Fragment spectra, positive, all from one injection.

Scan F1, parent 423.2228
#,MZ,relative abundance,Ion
1,136.0746,1.00,C8H10NO+
2,181.0963,0.22,C9H13N2O2+
3,242.1492,0.17,C11H20N3O3+
4,243.1337,0.10,C11H19N2O4+
5,137.0779,0.09,
6,197.1280,0.08,C10H17N2O2+
7,147.0429,0.07,C9H7O2+
8,132.1010,0.07,C6H14NO2+
9,119.0483,0.05,C8H7O+
10,202.0852,0.05,C12H12NO2+
11,258.0758,0.04,
12,292.1281,0.04,
13,91.0536,0.03,
14,275.1018,0.02,
Call: [M+H]+ of C20H30N4O6; a weak lead is Tyr-Gln-Leu, CC(C)CC(NC(=O)C(CCC(N)=O)NC(=O)C(N)Cc1ccc(O)cc1)C(=O)O or something close to it. (p = 0.52). Eluted at 2.9 min.
Possible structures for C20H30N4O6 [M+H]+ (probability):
Tyr-Gln-Leu, CC(C)CC(NC(=O)C(CCC(N)=O)NC(=O)C(N)Cc1ccc(O)cc1)C(=O)O 34%
Tyr-Gln-Ile, CCC(C)C(NC(=O)C(CCC(N)=O)NC(=O)C(N)Cc1ccc(O)cc1)C(=O)O 11%
not listed 55%

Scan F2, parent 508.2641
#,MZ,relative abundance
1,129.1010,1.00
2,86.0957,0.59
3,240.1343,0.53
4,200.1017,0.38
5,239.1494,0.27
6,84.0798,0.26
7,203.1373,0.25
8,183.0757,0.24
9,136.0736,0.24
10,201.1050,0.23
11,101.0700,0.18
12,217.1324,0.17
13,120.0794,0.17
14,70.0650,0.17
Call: Fragments with one fitting formula: 101.0700 C4H9N2O+, 86.0957 C5H12N+, 84.0798 C5H10N+, 70.0650 C4H8N+. Often a marker: 86.0957 (leucine or isoleucine immonium), 84.0798 (lysine or pipecolate immonium), 70.0650 (proline immonium); isomers are possible. Formula: undetermined. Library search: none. Eluted at 2.9 min.

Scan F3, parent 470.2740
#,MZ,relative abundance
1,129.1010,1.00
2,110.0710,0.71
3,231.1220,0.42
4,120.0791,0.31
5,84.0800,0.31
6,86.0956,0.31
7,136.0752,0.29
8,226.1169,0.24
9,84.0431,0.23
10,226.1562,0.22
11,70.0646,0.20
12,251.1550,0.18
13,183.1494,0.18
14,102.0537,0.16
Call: Fragments with one fitting formula: 102.0537 C4H8NO2+, 86.0956 C5H12N+, 84.0800 C5H10N+, 70.0646 C4H8N+. Often a marker: 86.0956 (leucine or isoleucine immonium), 84.0800 (lysine or pipecolate immonium), 70.0646 (proline immonium); isomers are possible. Formula: undetermined. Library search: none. Eluted at 3.1 min.

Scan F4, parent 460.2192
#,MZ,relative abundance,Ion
1,129.1009,1.00,
2,228.1321,0.91,
3,127.0847,0.86,C4H12N2NaO+
4,120.0784,0.63,
5,136.0738,0.53,C6H11NNaO+
6,117.1016,0.45,C5H13N2O+
7,159.0894,0.44,C8H12N2Na+
8,86.0954,0.41,C5H12N+
9,110.0704,0.39,C5H8N3+
10,175.0885,0.38,
11,84.0796,0.36,C5H10N+
12,200.1380,0.35,C9H18N3O2+
13,211.1056,0.32,C8H16N2NaO3+
14,199.1795,0.29,C11H23N2O+
Call: Tentative composition C25H31N3NaO4+. This ion alone may not settle the call. (p = 0.60). Eluted at 3.0 min.

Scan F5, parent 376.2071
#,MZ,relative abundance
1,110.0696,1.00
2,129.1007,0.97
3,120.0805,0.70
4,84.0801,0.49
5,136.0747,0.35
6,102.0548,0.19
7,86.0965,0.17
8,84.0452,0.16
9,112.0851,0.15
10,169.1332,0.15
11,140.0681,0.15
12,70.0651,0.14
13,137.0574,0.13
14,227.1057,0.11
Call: Fragments with one fitting formula: 169.1332 C9H17N2O+, 102.0548 C4H8NO2+, 86.0965 C5H12N+, 84.0801 C5H10N+, 70.0651 C4H8N+. Often a marker: 86.0965 (leucine or isoleucine immonium), 84.0801 (lysine or pipecolate immonium); isomers are possible. Formula: undetermined. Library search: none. Eluted at 2.9 min.

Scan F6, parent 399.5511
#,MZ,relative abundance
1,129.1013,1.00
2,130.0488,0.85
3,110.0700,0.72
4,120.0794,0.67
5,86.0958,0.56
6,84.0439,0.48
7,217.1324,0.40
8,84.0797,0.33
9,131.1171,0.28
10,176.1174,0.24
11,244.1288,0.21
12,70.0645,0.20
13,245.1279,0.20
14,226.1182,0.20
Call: Fragments with one fitting formula: 130.0488 C5H8NO3+, 110.0700 C5H8N3+, 86.0958 C5H12N+, 84.0797 C5H10N+, 84.0439 C4H6NO+, 70.0645 C4H8N+. Often a marker: 110.0700 (histidine immonium), 86.0958 (leucine or isoleucine immonium), 84.0797 (lysine or pipecolate immonium); isomers are possible. Formula: undetermined. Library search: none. Eluted at 2.9 min.

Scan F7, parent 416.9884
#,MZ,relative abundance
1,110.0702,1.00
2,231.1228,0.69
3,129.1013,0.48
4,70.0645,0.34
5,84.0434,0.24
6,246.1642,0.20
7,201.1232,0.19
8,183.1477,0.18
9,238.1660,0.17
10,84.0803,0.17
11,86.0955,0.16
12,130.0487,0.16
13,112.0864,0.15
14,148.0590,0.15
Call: Fragments with one fitting formula: 130.0487 C5H8NO3+, 112.0864 C5H10N3+, 110.0702 C5H8N3+, 86.0955 C5H12N+, 84.0803 C5H10N+, 84.0434 C4H6NO+, 70.0645 C4H8N+. Often a marker: 110.0702 (histidine immonium), 86.0955 (leucine or isoleucine immonium), 84.0803 (lysine or pipecolate immonium); isomers are possible. Formula: undetermined. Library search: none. Eluted at 2.8 min.

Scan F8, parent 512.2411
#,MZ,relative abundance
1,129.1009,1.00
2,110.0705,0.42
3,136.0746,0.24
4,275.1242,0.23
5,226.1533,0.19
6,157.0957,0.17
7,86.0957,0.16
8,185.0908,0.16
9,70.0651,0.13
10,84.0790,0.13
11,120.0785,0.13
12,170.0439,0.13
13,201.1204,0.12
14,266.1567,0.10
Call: Fragments with one fitting formula: 110.0705 C5H8N3+, 86.0957 C5H12N+, 70.0651 C4H8N+. Often a marker: 110.0705 (histidine immonium), 86.0957 (leucine or isoleucine immonium); isomers are possible. Formula: undetermined. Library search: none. Eluted at 3.1 min.

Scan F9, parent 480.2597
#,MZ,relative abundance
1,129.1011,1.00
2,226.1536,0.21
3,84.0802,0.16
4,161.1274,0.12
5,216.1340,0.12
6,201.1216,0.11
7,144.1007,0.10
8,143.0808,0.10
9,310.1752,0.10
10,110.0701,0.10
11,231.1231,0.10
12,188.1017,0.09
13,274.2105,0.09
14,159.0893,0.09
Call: Fragments with one fitting formula: 143.0808 C6H11N2O2+, 110.0701 C5H8N3+, 84.0802 C5H10N+. Often a marker: 84.0802 (lysine or pipecolate immonium); isomers are possible. Formula: undetermined. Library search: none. Eluted at 3.1 min.

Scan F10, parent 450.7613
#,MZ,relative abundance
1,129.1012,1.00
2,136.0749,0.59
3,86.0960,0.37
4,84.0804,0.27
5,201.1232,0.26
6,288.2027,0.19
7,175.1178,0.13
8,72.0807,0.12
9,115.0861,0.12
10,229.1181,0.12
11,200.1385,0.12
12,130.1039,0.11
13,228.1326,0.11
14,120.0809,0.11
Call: Fragments with one fitting formula: 115.0861 C5H11N2O+, 86.0960 C5H12N+, 84.0804 C5H10N+, 72.0807 C4H10N+. Often a marker: 86.0960 (leucine or isoleucine immonium), 84.0804 (lysine or pipecolate immonium); isomers are possible. Formula: undetermined. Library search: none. Eluted at 2.8 min.

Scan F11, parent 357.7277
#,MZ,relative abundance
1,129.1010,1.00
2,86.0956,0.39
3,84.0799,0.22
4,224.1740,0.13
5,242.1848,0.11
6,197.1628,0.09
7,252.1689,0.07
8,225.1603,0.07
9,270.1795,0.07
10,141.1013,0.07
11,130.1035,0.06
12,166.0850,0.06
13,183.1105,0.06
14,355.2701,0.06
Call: Fragments with one fitting formula: 86.0956 C5H12N+, 84.0799 C5H10N+. Often a marker: 86.0956 (leucine or isoleucine immonium), 84.0799 (lysine or pipecolate immonium); isomers are possible. Formula: undetermined. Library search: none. Eluted at 3.1 min.

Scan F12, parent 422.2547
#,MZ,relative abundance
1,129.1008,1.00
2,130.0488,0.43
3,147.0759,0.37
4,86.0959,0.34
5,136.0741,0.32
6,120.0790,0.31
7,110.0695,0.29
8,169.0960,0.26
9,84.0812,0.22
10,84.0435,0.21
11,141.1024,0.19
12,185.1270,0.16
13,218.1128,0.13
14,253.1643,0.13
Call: Fragments with one fitting formula: 147.0759 C5H11N2O3+, 141.1024 C7H13N2O+, 130.0488 C5H8NO3+, 86.0959 C5H12N+, 84.0812 C5H10N+, 84.0435 C4H6NO+. Often a marker: 86.0959 (leucine or isoleucine immonium), 84.0812 (lysine or pipecolate immonium), 84.0435 (glutamate or glutamine fragment); isomers are possible. Formula: undetermined. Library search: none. Eluted at 2.8 min.

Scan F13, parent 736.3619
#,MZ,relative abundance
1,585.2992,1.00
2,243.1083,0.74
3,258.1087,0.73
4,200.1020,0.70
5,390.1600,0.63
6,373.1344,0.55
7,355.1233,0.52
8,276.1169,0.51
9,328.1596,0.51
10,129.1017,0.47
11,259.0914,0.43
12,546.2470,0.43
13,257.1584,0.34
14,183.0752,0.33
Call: Formula: undetermined. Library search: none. Eluted at 2.9 min.

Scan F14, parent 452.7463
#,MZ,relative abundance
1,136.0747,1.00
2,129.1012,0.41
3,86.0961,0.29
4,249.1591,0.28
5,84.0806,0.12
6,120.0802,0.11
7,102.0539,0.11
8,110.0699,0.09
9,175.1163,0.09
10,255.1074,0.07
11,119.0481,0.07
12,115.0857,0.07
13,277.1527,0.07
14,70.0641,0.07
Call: Fragments with one fitting formula: 115.0857 C5H11N2O+, 102.0539 C4H8NO2+, 86.0961 C5H12N+, 84.0806 C5H10N+, 70.0641 C4H8N+. Often a marker: 86.0961 (leucine or isoleucine immonium); isomers are possible. Formula: undetermined. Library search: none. Eluted at 2.8 min.

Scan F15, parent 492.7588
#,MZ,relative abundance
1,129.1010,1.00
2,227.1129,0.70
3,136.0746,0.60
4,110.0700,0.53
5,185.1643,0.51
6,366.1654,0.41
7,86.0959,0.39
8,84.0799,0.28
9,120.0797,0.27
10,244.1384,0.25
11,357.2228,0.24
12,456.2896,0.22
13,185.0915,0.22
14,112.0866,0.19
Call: Fragments with one fitting formula: 110.0700 C5H8N3+, 86.0959 C5H12N+, 84.0799 C5H10N+. Often a marker: 110.0700 (histidine immonium), 86.0959 (leucine or isoleucine immonium), 84.0799 (lysine or pipecolate immonium); isomers are possible. Formula: undetermined. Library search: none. Eluted at 2.9 min.

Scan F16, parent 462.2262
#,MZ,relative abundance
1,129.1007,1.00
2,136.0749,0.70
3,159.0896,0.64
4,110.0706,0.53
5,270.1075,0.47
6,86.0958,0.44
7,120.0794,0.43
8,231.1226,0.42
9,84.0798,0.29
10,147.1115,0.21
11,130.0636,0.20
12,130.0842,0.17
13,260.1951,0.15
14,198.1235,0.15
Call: Fragments with one fitting formula: 147.1115 C6H15N2O2+, 110.0706 C5H8N3+, 86.0958 C5H12N+, 84.0798 C5H10N+. Often a marker: 110.0706 (histidine immonium), 86.0958 (leucine or isoleucine immonium), 84.0798 (lysine or pipecolate immonium); isomers are possible. Formula: undetermined. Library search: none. Eluted at 3.0 min.

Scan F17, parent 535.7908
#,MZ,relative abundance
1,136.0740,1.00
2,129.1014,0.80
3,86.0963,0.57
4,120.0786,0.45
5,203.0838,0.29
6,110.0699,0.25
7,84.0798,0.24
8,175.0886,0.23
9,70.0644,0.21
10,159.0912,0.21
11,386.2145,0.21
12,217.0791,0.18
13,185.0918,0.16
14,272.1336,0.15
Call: Fragments with one fitting formula: 159.0912 C10H11N2+, 86.0963 C5H12N+, 84.0798 C5H10N+, 70.0644 C4H8N+. Often a marker: 159.0912 (tryptophan immonium), 86.0963 (leucine or isoleucine immonium), 84.0798 (lysine or pipecolate immonium); isomers are possible. Formula: undetermined. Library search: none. Eluted at 3.0 min.

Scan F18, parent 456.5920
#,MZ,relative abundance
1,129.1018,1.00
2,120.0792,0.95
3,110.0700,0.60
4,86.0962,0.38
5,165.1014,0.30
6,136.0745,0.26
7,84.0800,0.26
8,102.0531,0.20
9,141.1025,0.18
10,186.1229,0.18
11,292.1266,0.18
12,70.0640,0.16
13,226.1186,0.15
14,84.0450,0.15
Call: Fragments with one fitting formula: 141.1025 C7H13N2O+, 110.0700 C5H8N3+, 86.0962 C5H12N+, 84.0800 C5H10N+, 84.0450 C4H6NO+, 70.0640 C4H8N+. Often a marker: 110.0700 (histidine immonium), 86.0962 (leucine or isoleucine immonium), 84.0800 (lysine or pipecolate immonium); isomers are possible. Formula: undetermined. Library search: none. Eluted at 2.8 min.

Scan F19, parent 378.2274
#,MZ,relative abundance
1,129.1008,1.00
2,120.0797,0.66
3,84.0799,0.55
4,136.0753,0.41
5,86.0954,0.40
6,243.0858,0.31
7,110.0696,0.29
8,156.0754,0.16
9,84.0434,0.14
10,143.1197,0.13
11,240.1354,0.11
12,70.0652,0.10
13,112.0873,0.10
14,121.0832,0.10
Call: Fragments with one fitting formula: 156.0754 C6H10N3O2+, 136.0753 C8H10NO+, 86.0954 C5H12N+, 84.0799 C5H10N+, 84.0434 C4H6NO+, 70.0652 C4H8N+. Often a marker: 136.0753 (tyrosine immonium), 86.0954 (leucine or isoleucine immonium), 84.0799 (lysine or pipecolate immonium); isomers are possible. Formula: undetermined. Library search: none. Eluted at 2.8 min.

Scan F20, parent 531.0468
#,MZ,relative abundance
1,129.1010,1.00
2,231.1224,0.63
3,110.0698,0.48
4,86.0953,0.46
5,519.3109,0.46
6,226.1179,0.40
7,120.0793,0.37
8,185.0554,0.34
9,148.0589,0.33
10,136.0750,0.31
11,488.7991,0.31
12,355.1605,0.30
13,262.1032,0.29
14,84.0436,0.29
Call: Fragments with one fitting formula: 86.0953 C5H12N+, 84.0436 C4H6NO+. Often a marker: 86.0953 (leucine or isoleucine immonium), 84.0436 (glutamate or glutamine fragment); isomers are possible. Formula: undetermined. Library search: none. Eluted at 3.1 min.

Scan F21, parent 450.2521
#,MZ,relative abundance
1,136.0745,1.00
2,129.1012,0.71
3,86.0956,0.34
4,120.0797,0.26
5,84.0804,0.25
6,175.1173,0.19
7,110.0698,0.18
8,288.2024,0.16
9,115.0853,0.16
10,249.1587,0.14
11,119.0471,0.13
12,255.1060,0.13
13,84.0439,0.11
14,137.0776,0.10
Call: Fragments with one fitting formula: 115.0853 C5H11N2O+, 86.0956 C5H12N+, 84.0804 C5H10N+, 84.0439 C4H6NO+. Often a marker: 86.0956 (leucine or isoleucine immonium), 84.0804 (lysine or pipecolate immonium); isomers are possible. Formula: undetermined. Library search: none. Eluted at 2.8 min.

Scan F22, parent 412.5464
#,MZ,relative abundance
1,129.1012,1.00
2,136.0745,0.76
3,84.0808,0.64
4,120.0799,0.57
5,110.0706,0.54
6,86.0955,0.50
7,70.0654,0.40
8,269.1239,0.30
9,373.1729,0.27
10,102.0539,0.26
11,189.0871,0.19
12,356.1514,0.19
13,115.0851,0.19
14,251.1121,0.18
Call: Fragments with one fitting formula: 110.0706 C5H8N3+, 102.0539 C4H8NO2+, 86.0955 C5H12N+, 84.0808 C5H10N+, 70.0654 C4H8N+. Often a marker: 110.0706 (histidine immonium), 84.0808 (lysine or pipecolate immonium), 70.0654 (proline immonium); isomers are possible. Formula: undetermined. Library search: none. Eluted at 2.9 min.

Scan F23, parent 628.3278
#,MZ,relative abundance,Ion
1,302.1327,1.00,C12H20N3O6+
2,129.1012,0.79,
3,228.1339,0.49,C10H18N3O3+
4,86.0949,0.41,
5,185.1641,0.40,C10H21N2O+
6,171.1495,0.28,C9H19N2O+
7,555.5710,0.24,
8,303.1386,0.19,
9,84.0810,0.18,C5H10N+
10,199.1433,0.18,C10H19N2O2+
11,555.9042,0.17,
12,155.0793,0.17,C5H9N5O+•
13,70.0652,0.16,C4H8N+
14,234.1466,0.16,
Call: Ion C27H46N7O10+, likely [M+H]+ of C27H45N7O10; structure open. A better scan would help confirm this. (p = 0.85). Eluted at 2.9 min.

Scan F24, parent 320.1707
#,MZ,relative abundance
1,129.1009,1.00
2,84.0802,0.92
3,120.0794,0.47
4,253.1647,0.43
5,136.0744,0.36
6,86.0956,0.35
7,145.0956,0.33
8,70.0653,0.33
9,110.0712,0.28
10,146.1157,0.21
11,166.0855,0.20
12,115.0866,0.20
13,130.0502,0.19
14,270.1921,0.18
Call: Fragments with one fitting formula: 130.0502 C5H8NO3+, 115.0866 C5H11N2O+, 86.0956 C5H12N+, 84.0802 C5H10N+, 70.0653 C4H8N+. Often a marker: 86.0956 (leucine or isoleucine immonium), 84.0802 (lysine or pipecolate immonium), 70.0653 (proline immonium); isomers are possible. Formula: undetermined. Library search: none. Eluted at 2.8 min.

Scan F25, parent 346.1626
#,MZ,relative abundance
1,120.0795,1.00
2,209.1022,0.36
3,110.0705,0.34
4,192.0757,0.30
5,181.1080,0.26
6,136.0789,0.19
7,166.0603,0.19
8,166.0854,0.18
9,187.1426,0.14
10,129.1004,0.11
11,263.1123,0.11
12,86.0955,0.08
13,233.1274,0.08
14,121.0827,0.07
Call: Fragments with one fitting formula: 110.0705 C5H8N3+, 86.0955 C5H12N+. Often a marker: 110.0705 (histidine immonium); isomers are possible. Formula: undetermined. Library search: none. Eluted at 2.9 min.

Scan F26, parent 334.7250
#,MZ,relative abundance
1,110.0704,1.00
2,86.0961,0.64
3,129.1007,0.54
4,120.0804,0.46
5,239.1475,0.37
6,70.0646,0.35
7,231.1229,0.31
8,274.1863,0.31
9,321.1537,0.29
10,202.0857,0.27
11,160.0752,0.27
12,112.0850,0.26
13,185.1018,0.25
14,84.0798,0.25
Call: Fragments with one fitting formula: 110.0704 C5H8N3+, 86.0961 C5H12N+, 84.0798 C5H10N+, 70.0646 C4H8N+. Often a marker: 110.0704 (histidine immonium), 86.0961 (leucine or isoleucine immonium), 84.0798 (lysine or pipecolate immonium); isomers are possible. Formula: undetermined. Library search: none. Eluted at 3.0 min.

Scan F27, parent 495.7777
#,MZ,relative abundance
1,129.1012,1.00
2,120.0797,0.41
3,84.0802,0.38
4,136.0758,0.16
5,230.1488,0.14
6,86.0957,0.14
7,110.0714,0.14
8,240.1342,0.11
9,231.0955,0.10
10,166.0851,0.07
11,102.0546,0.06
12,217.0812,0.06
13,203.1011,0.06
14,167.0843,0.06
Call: Fragments with one fitting formula: 136.0758 C8H10NO+, 102.0546 C4H8NO2+, 86.0957 C5H12N+, 84.0802 C5H10N+. Often a marker: 136.0758 (tyrosine immonium), 84.0802 (lysine or pipecolate immonium); isomers are possible. Formula: undetermined. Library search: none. Eluted at 2.9 min.

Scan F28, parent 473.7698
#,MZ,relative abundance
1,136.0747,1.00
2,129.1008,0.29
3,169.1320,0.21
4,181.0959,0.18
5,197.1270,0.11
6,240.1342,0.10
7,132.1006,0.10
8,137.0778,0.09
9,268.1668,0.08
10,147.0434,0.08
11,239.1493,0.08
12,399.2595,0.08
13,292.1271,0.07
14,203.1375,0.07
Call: Formula: undetermined. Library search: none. Eluted at 2.9 min.

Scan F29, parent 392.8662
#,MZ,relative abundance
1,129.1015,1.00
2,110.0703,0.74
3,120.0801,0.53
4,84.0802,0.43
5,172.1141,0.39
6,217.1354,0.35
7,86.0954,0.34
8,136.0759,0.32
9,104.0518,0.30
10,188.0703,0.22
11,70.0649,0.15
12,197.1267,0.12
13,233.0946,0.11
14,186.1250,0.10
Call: Fragments with one fitting formula: 136.0759 C8H10NO+, 110.0703 C5H8N3+, 86.0954 C5H12N+, 84.0802 C5H10N+, 70.0649 C4H8N+. Often a marker: 136.0759 (tyrosine immonium), 110.0703 (histidine immonium), 86.0954 (leucine or isoleucine immonium); isomers are possible. Formula: undetermined. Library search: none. Eluted at 3.0 min.

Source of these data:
Organism: Mus musculus
Acquired on: impact
Sample: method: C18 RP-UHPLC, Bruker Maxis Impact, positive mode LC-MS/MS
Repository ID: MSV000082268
